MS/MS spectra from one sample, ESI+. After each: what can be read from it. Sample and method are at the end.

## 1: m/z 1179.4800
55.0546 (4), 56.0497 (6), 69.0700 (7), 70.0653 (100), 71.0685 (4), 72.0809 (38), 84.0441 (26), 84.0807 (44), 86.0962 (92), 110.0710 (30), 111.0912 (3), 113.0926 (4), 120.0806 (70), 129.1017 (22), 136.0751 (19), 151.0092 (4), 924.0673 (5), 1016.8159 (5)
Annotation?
By mass alone: 136.0751 C8H10NO+, 129.1017 C6H13N2O+, 120.0806 C8H10N+, 110.0710 C5H8N3+, 86.0962 C5H12N+, 84.0807 C5H10N+, 84.0441 C4H6NO+, 72.0809 C4H10N+, 70.0653 C4H8N+, 69.0700 C5H9+, 56.0497 C3H6N+. Possible markers: 136.0751 (tyrosine immonium), 120.0806 (phenylalanine immonium), 110.0710 (histidine immonium). Retention time: 4.7 min.

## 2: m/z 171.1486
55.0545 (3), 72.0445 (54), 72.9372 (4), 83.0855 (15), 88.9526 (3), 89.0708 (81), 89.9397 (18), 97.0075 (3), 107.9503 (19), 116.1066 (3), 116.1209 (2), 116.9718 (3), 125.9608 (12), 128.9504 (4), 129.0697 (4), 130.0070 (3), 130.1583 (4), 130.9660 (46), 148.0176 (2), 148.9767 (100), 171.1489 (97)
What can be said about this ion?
Tentative composition C9H19N2O+. Retention time: 4.8 min.

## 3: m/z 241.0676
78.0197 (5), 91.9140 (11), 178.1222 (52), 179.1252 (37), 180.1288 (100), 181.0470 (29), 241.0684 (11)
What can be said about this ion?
The ion is C9H14NaO6+. A better scan would help confirm this. Much of the strong signal is not assigned to this ion. Retention time: 4.7 min.

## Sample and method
Source: Mus musculus
Mass spectrometer: Q Exactive
Preparation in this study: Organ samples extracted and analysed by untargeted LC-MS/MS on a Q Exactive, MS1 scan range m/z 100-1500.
Sex: female
Material: heart
Study: ABX 3D Mouse Plates 22-28
